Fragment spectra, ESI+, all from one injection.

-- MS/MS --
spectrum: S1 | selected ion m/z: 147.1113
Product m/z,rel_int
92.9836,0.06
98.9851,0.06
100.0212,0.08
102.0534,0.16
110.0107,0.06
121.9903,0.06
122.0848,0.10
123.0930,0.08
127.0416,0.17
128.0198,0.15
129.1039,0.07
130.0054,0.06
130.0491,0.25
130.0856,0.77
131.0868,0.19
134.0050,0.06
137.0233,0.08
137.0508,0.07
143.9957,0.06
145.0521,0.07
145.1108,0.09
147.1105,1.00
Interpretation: Tentative composition C6H15N2O2+. Elutes at 14 s.

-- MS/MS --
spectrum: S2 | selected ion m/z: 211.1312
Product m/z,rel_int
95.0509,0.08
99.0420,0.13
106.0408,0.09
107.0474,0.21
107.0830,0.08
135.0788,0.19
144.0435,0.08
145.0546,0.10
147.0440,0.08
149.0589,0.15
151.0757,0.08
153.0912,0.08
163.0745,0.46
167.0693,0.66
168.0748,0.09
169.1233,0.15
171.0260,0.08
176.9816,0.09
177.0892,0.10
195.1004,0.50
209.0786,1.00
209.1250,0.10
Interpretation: Tentative composition C12H19O3+. A better scan would help confirm this. Elutes at 133 s.
Assigned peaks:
99.0420 = C5H7O2+
107.0474 = C7H7O+
135.0788 = C9H11O+ (loss of C3H8O2)
149.0589 = C9H9O2+ (loss of C3H10O)
151.0757 = C9H11O2+ (loss of C3H8O)
153.0912 = C9H13O2+ (loss of C3H6O)
163.0745 = C10H11O2+ (loss of C2H8O)
167.0693 = C9H11O3+ (loss of C3H8)
169.1233 = C10H17O2+ (loss of C2H2O)
177.0892 = C11H13O2+ (loss of CH6O)
195.1004 = C11H15O3+ (loss of CH4)

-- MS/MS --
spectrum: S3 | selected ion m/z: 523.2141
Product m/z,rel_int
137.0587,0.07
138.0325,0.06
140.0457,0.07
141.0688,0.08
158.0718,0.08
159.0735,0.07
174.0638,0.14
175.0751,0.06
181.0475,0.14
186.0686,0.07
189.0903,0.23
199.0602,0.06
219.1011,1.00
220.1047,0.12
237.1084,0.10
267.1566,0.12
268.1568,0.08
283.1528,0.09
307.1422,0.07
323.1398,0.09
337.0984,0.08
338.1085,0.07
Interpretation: [M+H]+ of C26H34O11; a weak lead is Isolariciresinol 9'-O-glucoside, COc1cc(C2c3cc(O)c(OC)cc3CC(CO)C2COC2OC(CO)C(O)C(O)C2O)ccc1O or something close to it. Elutes at 163 s.
Assigned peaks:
137.0587 = C8H9O2+
141.0688 = C11H9+
175.0751 = C11H11O2+
181.0475 = C9H9O4+
189.0903 = C12H13O2+
199.0602 = C9H11O5+
219.1011 = C13H15O3+
237.1084 = C13H17O4+
267.1566 = C15H23O4+
283.1528 = C15H23O5+
Chance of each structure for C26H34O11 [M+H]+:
Isolariciresinol 9-O-glucoside, COc1cc(C2c3cc(O)c(OC)cc3CC(COC3OC(CO)C(O)C(O)C3O)C2CO)ccc1O 22%
Isolariciresinol 9'-O-glucoside, COc1cc(C2c3cc(O)c(OC)cc3CC(CO)C2COC2OC(CO)C(O)C(O)C2O)ccc1O 14%
COc1cc2c(cc1O)C(c1cc(OC)c(O)c(OC)c1)C(COC1OCC(O)C(O)C1O)C(CO)C2 3%
none of these 61%

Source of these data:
Sample origin: Homo sapiens
Mass spectrometer: maXis
Run details: material: skin swab
Project: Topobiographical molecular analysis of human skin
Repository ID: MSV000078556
